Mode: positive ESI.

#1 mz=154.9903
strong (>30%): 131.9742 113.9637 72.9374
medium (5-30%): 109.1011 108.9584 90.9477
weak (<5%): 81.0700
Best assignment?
Likely inorganic or metal-containing ion. Confidence 0.80. tR 141 s.

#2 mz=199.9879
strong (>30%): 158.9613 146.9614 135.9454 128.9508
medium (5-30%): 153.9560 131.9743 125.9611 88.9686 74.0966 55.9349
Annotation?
Likely inorganic or metal-containing ion. Confidence 0.80. tR 130 s.

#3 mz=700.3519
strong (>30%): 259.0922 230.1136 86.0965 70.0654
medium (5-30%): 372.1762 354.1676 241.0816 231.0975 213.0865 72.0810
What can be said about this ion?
Tentatively CCC(C)C(NC(=O)C(CCC(=O)O)NC(=O)C(N)CCC(=O)O)C(=O)NC(C(=O)N1CCCC1C(=O)NC(CC(N)=O)C(=O)O)C(C)C or a related isomer (C30H49N7O12, [M+H]+). Confidence 0.53. tR 140 s.
Chance of each structure for C30H49N7O12 [M+H]+: 0.53 CCC(C)C(NC(=O)C(CCC(=O)O)NC(=O)C(N)CCC(=O)O)C(=O)NC(C(=O)N1CCCC1C(=O)NC(CC(N)=O)C(=O)O)C(C)C | 0.47 none of these
Assigned peaks: 259.0922 C10H15N2O6+ | 241.0816 C10H13N2O5+ | 231.0975 C9H15N2O5+ | 230.1136 C9H16N3O4+ | 213.0865 C9H13N2O4+ | 86.0965 C5H12N+ | 72.0810 C4H10N+ | 70.0654 C4H8N+

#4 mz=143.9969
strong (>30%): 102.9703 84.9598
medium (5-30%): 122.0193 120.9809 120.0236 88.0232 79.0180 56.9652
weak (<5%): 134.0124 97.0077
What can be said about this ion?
Likely inorganic or metal-containing ion. Confidence 0.80. tR 135 s.

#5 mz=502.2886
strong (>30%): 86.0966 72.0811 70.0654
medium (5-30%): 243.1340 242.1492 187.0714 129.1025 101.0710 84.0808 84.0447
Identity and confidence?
Ion formula probably C22H40N5O8+. Another ion of the same compound would help confirm this. Confidence 0.80. tR 142 s.
Assigned peaks: 243.1340 C11H19N2O4+ | 242.1492 C11H20N3O3+ | 187.0714 C7H11N2O4+ | 129.1025 C6H13N2O+ | 101.0710 C4H9N2O+ | 86.0966 C5H12N+ | 84.0808 C5H10N+ | 84.0447 C4H6NO+ | 72.0811 C4H10N+ | 70.0654 C4H8N+

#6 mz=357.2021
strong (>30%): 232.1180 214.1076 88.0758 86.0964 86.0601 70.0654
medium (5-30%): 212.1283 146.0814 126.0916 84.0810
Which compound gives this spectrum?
Ion formula probably C17H29N2O6+. Another ion of the same compound would help confirm this. Confidence 0.55. tR 147 s.
Assigned peaks: 232.1180 C10H18NO5+ (loss of C7H11NO) | 214.1076 C10H16NO4+ (loss of C7H13NO2) | 212.1283 C11H18NO3+ (loss of C6H11NO3) | 146.0814 C6H12NO3+ | 126.0916 C7H12NO+ | 88.0758 C4H10NO+ | 86.0964 C5H12N+ | 86.0601 C4H8NO+ | 84.0810 C5H10N+ | 70.0654 C4H8N+

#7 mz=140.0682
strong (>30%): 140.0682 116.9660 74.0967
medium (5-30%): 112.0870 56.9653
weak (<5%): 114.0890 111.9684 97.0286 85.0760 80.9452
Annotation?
Unassigned. tR 127 s.

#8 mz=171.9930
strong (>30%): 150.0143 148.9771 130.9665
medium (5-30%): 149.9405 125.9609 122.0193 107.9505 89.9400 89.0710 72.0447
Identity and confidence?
Likely inorganic or metal-containing ion. Confidence 0.80. tR 134 s.

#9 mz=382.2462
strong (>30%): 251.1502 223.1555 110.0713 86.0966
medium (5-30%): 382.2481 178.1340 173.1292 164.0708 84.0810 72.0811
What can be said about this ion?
Tentatively CCC(C)C(NC(=O)C(Cc1cnc[nH]1)NC(=O)C(N)CC(C)C)C(=O)O or a related isomer (C18H31N5O4, [M+H]+). Confidence 0.52. tR 128 s.
Assigned peaks: 382.2481 C18H32N5O4+ (precursor) | 251.1502 C12H19N4O2+ (loss of C6H13NO2) | 223.1555 C11H19N4O+ (loss of C7H13NO3) | 178.1340 C10H16N3+ | 173.1292 C8H17N2O2+ | 164.0708 C9H10NO2+ | 110.0713 C5H8N3+ | 86.0966 C5H12N+ | 84.0810 C5H10N+ | 72.0811 C4H10N+

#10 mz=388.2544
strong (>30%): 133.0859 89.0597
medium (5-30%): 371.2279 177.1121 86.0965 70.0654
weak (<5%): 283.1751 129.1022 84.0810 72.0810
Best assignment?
[M+NH4]+ of C16H34O9, probably Octaethylene glycol, OCCOCCOCCOCCOCCOCCOCCOCCO. Confidence 0.90. tR 146 s.
Chance of each structure for C16H34O9 [M+NH4]+: 0.90 Octaethylene glycol, OCCOCCOCCOCCOCCOCCOCCOCCO | 0.10 none of these
Assigned peaks: 371.2279 C16H35O9+ (loss of NH3) | 177.1121 C8H17O4+ (*CCOCCOCCOCCO) | 133.0859 C6H13O3+ (*CCOCCOCCO) | 89.0597 C4H9O2+ (*CCOCCO)

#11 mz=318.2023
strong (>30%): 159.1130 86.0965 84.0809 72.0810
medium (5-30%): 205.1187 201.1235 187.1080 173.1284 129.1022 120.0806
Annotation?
Tentatively Ser-Val-Leu, CC(C)CC(NC(=O)C(NC(=O)C(N)CO)C(C)C)C(=O)O or a related isomer (C14H27N3O5, [M+H]+). Confidence 0.51. tR 128 s.
Chance of each structure for C14H27N3O5 [M+H]+: 0.20 Ser-Val-Ile, CCC(C)C(NC(=O)C(NC(=O)C(N)CO)C(C)C)C(=O)O | 0.15 Ser-Val-Leu, CC(C)CC(NC(=O)C(NC(=O)C(N)CO)C(C)C)C(=O)O | 0.07 Ser-Leu-Val, CC(C)CC(NC(=O)C(N)CO)C(=O)NC(C(=O)O)C(C)C | 0.58 none of these
Assigned peaks: 205.1187 C8H17N2O4+ (loss of C6H11NO) | 201.1235 C9H17N2O3+ (loss of C5H11NO2) | 187.1080 C8H15N2O3+ (loss of C6H13NO2) | 173.1284 C8H17N2O2+ (loss of C6H11NO3) | 159.1130 C7H15N2O2+ (loss of C7H13NO3) | 129.1022 C6H13N2O+ (loss of C8H15NO4) | 120.0806 C8H10N+ (loss of C6H18N2O5) | 86.0965 C5H12N+ | 84.0809 C5H10N+ | 72.0810 C4H10N+

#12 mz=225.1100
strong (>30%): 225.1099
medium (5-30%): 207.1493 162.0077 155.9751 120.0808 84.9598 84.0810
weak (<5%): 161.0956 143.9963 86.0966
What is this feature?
By mass alone: 120.0808 C8H10N+, 86.0966 C5H12N+, 84.0810 C5H10N+. Possible markers: 120.0808 (phenylalanine immonium), 86.0966 (leucine or isoleucine immonium), 84.0810 (lysine or pipecolate immonium). tR 148 s.

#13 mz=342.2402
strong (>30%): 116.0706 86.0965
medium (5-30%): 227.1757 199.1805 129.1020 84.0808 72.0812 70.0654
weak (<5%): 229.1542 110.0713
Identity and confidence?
Tentatively Ile-Ile-Pro, CCC(C)C(N)C(=O)NC(C(=O)N1CCCC1C(=O)O)C(C)CC or a related isomer (C17H31N3O4, [M+H]+). Class: Carboxylic acids and derivatives. Confidence 0.52. tR 143 s.
Chance of each structure for C17H31N3O4 [M+H]+: 0.25 Ile-Ile-Pro, CCC(C)C(N)C(=O)NC(C(=O)N1CCCC1C(=O)O)C(C)CC | 0.08 Ile-Leu-Pro, CCC(C)C(N)C(=O)NC(CC(C)C)C(=O)N1CCCC1C(=O)O | 0.05 Leu-Ile-Pro, CCC(C)C(NC(=O)C(N)CC(C)C)C(=O)N1CCCC1C(=O)O | 0.05 Leu-Leu-Pro, CC(C)CC(N)C(=O)NC(CC(C)C)C(=O)N1CCCC1C(=O)O | 0.57 none of these
Assigned peaks: 227.1757 C12H23N2O2+ (loss of C5H9NO2) | 199.1805 C11H23N2O+ (loss of C6H9NO3) | 129.1020 C6H13N2O+ | 116.0706 C5H10NO2+ | 110.0713 C5H8N3+ | 86.0965 C5H12N+ | 84.0808 C5H10N+ | 72.0812 C4H10N+ | 70.0654 C4H8N+

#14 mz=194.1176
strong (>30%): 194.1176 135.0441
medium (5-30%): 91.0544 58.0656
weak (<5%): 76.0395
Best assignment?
Tentatively (4-carboxyphenyl)methyl-trimethylazanium, C[N+](C)(C)Cc1ccc(C(=O)O)cc1 (C11H16NO2, [M]+). Confidence 0.56. tR 126 s.
Chance of each structure for C11H16NO2 [M]+: 0.56 (4-carboxyphenyl)methyl-trimethylazanium, C[N+](C)(C)Cc1ccc(C(=O)O)cc1 | 0.06 (3-carboxyphenyl)methyl-trimethylazanium, C[N+](C)(C)Cc1cccc(C(=O)O)c1 | 0.38 none of these
Assigned peaks: 194.1176 C11H16NO2+ (precursor) | 135.0441 C8H7O2+ (loss of C3H9N) | 91.0544 C7H7+ (loss of C4H9NO2) | 76.0395 C2H6NO2+ (loss of C9H10) | 58.0656 C3H8N+ (loss of C8H8O2)

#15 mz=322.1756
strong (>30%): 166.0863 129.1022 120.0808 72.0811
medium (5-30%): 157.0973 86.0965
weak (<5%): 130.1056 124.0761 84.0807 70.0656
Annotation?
Tentatively Val-Gly-Phe, CC(C)C(N)C(=O)NCC(=O)NC(Cc1ccccc1)C(=O)O or a related isomer (C16H23N3O4, [M+H]+). Confidence 0.68. tR 146 s.
Chance of each structure for C16H23N3O4 [M+H]+: 0.68 Val-Gly-Phe, CC(C)C(N)C(=O)NCC(=O)NC(Cc1ccccc1)C(=O)O | 0.32 none of these
Assigned peaks: 166.0863 C9H12NO2+ (loss of C7H12N2O2) | 157.0973 C7H13N2O2+ (loss of C9H11NO2) | 129.1022 C6H13N2O+ (loss of C10H11NO3) | 124.0761 C7H10NO+ (loss of C9H14N2O3) | 120.0808 C8H10N+ | 86.0965 C5H12N+ | 84.0807 C5H10N+ | 72.0811 C4H10N+

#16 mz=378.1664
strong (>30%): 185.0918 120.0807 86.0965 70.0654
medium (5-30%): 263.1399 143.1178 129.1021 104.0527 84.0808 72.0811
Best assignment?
Likely Pro-Asp-Phe, O=C(O)CC(NC(=O)C1CCCN1)C(=O)NC(Cc1ccccc1)C(=O)O or a close isomer (C18H23N3O6, [M+H]+). Confidence 0.73. tR 137 s.
Chance of each structure for C18H23N3O6 [M+H]+: 0.73 Pro-Asp-Phe, O=C(O)CC(NC(=O)C1CCCN1)C(=O)NC(Cc1ccccc1)C(=O)O | 0.27 none of these
Assigned peaks: 263.1399 C14H19N2O3+ (loss of C4H5NO3) | 185.0918 C8H13N2O3+ (loss of C10H11NO3) | 143.1178 C7H15N2O+ | 129.1021 C6H13N2O+ | 120.0807 C8H10N+ | 86.0965 C5H12N+ | 84.0808 C5H10N+ | 72.0811 C4H10N+ | 70.0654 C4H8N+

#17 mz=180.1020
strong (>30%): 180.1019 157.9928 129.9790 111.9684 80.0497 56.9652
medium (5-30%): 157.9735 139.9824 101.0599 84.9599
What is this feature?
Ion formula probably C10H14NO2+. May be an in-source fragment. Much of the strong signal is not assigned to this ion. tR 137 s.

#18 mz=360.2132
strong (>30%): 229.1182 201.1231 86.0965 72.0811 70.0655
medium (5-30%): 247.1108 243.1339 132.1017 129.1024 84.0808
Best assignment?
Ion C16H30N3O6+, likely [M+H]+ of C16H29N3O6; structure open. Confidence 0.96. tR 142 s.
Chance of each structure for C16H29N3O6 [M+H]+: 0.07 Val-Glu-Ile, CCC(C)C(NC(=O)C(CCC(=O)O)NC(=O)C(N)C(C)C)C(=O)O | 0.03 Glu-Val-Ile, CCC(C)C(NC(=O)C(NC(=O)C(N)CCC(=O)O)C(C)C)C(=O)O | 0.90 none of these
Assigned peaks: 243.1339 C11H19N2O4+ (loss of C5H11NO2) | 229.1182 C10H17N2O4+ (loss of C6H13NO2) | 201.1231 C9H17N2O3+ (loss of C7H13NO3) | 132.1017 C6H14NO2+ | 129.1024 C6H13N2O+ | 86.0965 C5H12N+ | 84.0808 C5H10N+ | 72.0811 C4H10N+ | 70.0655 C4H8N+

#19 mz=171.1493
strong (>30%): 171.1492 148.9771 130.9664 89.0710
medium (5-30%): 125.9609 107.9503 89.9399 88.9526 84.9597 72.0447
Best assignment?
Ion formula probably C9H19N2O+. Much of the strong signal is not assigned to this ion. tR 137 s.

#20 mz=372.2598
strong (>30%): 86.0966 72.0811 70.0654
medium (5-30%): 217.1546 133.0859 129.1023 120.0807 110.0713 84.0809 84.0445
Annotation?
Ion formula probably C16H38NO8+. A better scan would help confirm this. Confidence 0.89. tR 132 s.
Assigned peaks: 133.0859 C6H13O3+

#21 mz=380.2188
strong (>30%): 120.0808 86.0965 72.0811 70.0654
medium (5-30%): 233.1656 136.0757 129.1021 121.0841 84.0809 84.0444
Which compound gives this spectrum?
Tentatively Leu-Phe-Thr, CC(C)CC(N)C(=O)NC(Cc1ccccc1)C(=O)NC(C(=O)O)C(C)O or a related isomer (C19H29N3O5, [M+H]+). Confidence 0.52. tR 135 s.
Chance of each structure for C19H29N3O5 [M+H]+: 0.11 Ile-Phe-Thr, CCC(C)C(N)C(=O)NC(Cc1ccccc1)C(=O)NC(C(=O)O)C(C)O | 0.10 Leu-Phe-Thr, CC(C)CC(N)C(=O)NC(Cc1ccccc1)C(=O)NC(C(=O)O)C(C)O | 0.79 none of these
Assigned peaks: 233.1656 C14H21N2O+ (loss of C5H9NO4) | 136.0757 C8H10NO+ | 129.1021 C6H13N2O+ | 120.0808 C8H10N+ | 86.0965 C5H12N+ | 84.0809 C5H10N+ | 84.0444 C4H6NO+ | 72.0811 C4H10N+ | 70.0654 C4H8N+

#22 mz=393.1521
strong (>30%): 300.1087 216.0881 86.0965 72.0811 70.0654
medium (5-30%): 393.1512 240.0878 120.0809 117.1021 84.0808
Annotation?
Tentatively COC(=O)NC(C(=O)OC)C(O)Cc1c(C)nc2n(C)c3nc[nH]c3c(=O)n12 (C16H20N6O6, [M+H]+). Confidence 0.52. tR 147 s.
Chance of each structure for C16H20N6O6 [M+H]+: 0.52 COC(=O)NC(C(=O)OC)C(O)Cc1c(C)nc2n(C)c3nc[nH]c3c(=O)n12 | 0.48 none of these
Assigned peaks: 393.1512 C16H21N6O6+ (precursor) | 300.1087 C14H14N5O3+ (loss of C2H7NO3) | 216.0881 C10H10N5O+ (loss of C6H11NO5) | 120.0809 C8H10N+ | 117.1021 C5H13N2O+ | 86.0965 C5H12N+ | 84.0808 C5H10N+ | 72.0811 C4H10N+ | 70.0654 C4H8N+

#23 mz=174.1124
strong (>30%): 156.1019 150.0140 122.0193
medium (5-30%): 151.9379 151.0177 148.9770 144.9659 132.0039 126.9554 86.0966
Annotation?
Ion C8H16NO3+, likely [M+H]+ of C8H15NO3; structure open. Much of the strong signal is not assigned to this ion. tR 127 s.

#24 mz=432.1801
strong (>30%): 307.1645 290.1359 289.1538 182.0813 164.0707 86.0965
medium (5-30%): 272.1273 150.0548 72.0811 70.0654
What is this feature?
Ion formula probably C18H30N3O7S+. Another ion of the same compound would help confirm this. Confidence 0.64. tR 147 s.
Assigned peaks: 307.1645 C16H23N2O4+ (loss of C2H7NO3S) | 289.1538 C16H21N2O3+ (loss of C2H9NO4S) | 182.0813 C9H12NO3+ | 164.0707 C9H10NO2+ | 150.0548 C8H8NO2+ | 86.0965 C5H12N+ | 72.0811 C4H10N+ | 70.0654 C4H8N+

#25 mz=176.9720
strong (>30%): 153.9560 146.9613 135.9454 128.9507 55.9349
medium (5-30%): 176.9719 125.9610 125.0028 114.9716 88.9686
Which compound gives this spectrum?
Likely inorganic or metal-containing ion. Confidence 0.80. tR 132 s.

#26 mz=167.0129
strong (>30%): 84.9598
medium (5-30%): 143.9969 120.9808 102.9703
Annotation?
Likely inorganic or metal-containing ion. Confidence 0.80. tR 128 s.

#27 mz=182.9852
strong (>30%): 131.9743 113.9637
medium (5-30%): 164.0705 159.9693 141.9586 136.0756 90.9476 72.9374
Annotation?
Likely inorganic or metal-containing ion. Confidence 0.80. tR 130 s.

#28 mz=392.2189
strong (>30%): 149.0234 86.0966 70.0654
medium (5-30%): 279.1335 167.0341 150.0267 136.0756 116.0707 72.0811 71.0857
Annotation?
Tentatively Tyr-Leu-Pro, CC(C)CC(NC(=O)C(N)Cc1ccc(O)cc1)C(=O)N1CCCC1C(=O)O or a related isomer (C20H29N3O5, [M+H]+). Class: Carboxylic acids and derivatives. Confidence 0.52. tR 142 s.
Assigned peaks: 279.1335 C14H19N2O4+ (loss of C6H11NO) | 167.0341 C8H7O4+ | 149.0234 C8H5O3+ | 136.0756 C8H10NO+ | 116.0707 C5H10NO2+ | 86.0966 C5H12N+ | 72.0811 C4H10N+ | 71.0857 C5H11+ | 70.0654 C4H8N+

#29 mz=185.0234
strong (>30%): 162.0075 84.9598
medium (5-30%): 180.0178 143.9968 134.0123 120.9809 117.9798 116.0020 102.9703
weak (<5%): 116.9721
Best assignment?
Probably not a sample metabolite as such: calcium adduct ion, CaC5H9N2O3+. Confidence 0.93. tR 149 s.

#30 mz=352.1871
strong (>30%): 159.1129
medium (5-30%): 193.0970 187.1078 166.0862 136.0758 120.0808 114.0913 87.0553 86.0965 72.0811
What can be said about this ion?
Tentatively Val-Ser-Phe, CC(C)C(N)C(=O)NC(CO)C(=O)NC(Cc1ccccc1)C(=O)O or a related isomer (C17H25N3O5, [M+H]+). Class: Polypeptides. Confidence 0.69. tR 145 s.
Chance of each structure for C17H25N3O5 [M+H]+: 0.69 Val-Ser-Phe, CC(C)C(N)C(=O)NC(CO)C(=O)NC(Cc1ccccc1)C(=O)O | 0.04 Ser-Val-Phe, CC(C)C(NC(=O)C(N)CO)C(=O)NC(Cc1ccccc1)C(=O)O | 0.27 none of these
Assigned peaks: 193.0970 C10H13N2O2+ (loss of C7H13NO3) | 187.1078 C8H15N2O3+ (loss of C9H11NO2) | 166.0862 C9H12NO2+ (loss of C8H14N2O3) | 159.1129 C7H15N2O2+ (loss of C10H11NO3) | 136.0758 C8H10NO+ | 120.0808 C8H10N+ | 114.0913 C6H12NO+ | 87.0553 C3H7N2O+ | 86.0965 C5H12N+ | 72.0811 C4H10N+

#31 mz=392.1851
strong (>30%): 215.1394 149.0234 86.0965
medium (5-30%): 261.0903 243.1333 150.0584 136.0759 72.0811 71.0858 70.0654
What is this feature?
Ion formula probably C16H30N3O6S+. Confidence 0.78. tR 129 s.
Assigned peaks: 261.0903 C10H17N2O4S+ (loss of C6H13NO2) | 243.1333 C11H19N2O4+ (loss of C5H11NO2S) | 215.1394 C10H19N2O3+ (loss of C6H11NO3S) | 150.0584 C5H12NO2S+ | 149.0234 C8H5O3+ | 136.0759 C8H10NO+ | 86.0965 C5H12N+ | 72.0811 C4H10N+ | 71.0858 C5H11+ | 70.0654 C4H8N+

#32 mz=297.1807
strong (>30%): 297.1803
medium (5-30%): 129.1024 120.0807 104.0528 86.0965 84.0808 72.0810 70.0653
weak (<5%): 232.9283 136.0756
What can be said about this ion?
Ion formula probably C15H25N2O4+. Confidence 0.54. tR 145 s.
Assigned peaks: 297.1803 C15H25N2O4+ (precursor) | 136.0756 C8H10NO+ (loss of C7H15NO3) | 129.1024 C6H13N2O+ (loss of C9H12O3) | 120.0807 C8H10N+ (loss of C7H15NO4) | 86.0965 C5H12N+ | 84.0808 C5H10N+ | 72.0810 C4H10N+ | 70.0653 C4H8N+

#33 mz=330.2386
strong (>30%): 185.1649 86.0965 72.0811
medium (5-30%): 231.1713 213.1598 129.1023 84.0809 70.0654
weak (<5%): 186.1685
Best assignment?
Ion C16H32N3O4+, likely [M+H]+ of C16H31N3O4; structure open. Class: Polypeptides. Confidence 1.00. tR 133 s.
Chance of each structure for C16H31N3O4 [M+H]+: 0.11 Leu-Val-Val, CC(C)CC(N)C(=O)NC(C(=O)NC(C(=O)O)C(C)C)C(C)C | 0.05 Ile-Val-Val, CCC(C)C(N)C(=O)NC(C(=O)NC(C(=O)O)C(C)C)C(C)C | 0.05 Val-Ile-Val, CCC(C)C(NC(=O)C(N)C(C)C)C(=O)NC(C(=O)O)C(C)C | 0.03 Val-Leu-Val, CC(C)CC(NC(=O)C(N)C(C)C)C(=O)NC(C(=O)O)C(C)C | 0.76 none of these
Assigned peaks: 231.1713 C11H23N2O3+ (loss of C5H9NO) | 213.1598 C11H21N2O2+ (loss of C5H11NO2) | 185.1649 C10H21N2O+ (loss of C6H11NO3) | 129.1023 C6H13N2O+ | 86.0965 C5H12N+ | 84.0809 C5H10N+ | 72.0811 C4H10N+ | 70.0654 C4H8N+

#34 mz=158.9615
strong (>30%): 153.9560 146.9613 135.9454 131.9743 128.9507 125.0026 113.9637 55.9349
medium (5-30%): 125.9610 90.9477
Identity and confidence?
Likely inorganic or metal-containing ion. Confidence 0.80. tR 133 s.

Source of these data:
Sample origin: Rattus norvegicus
Mass spectrometer: maXis
Sample metadata: material: feces; method: C18 reverse-phase LC-MS/MS, positive polarity
Study: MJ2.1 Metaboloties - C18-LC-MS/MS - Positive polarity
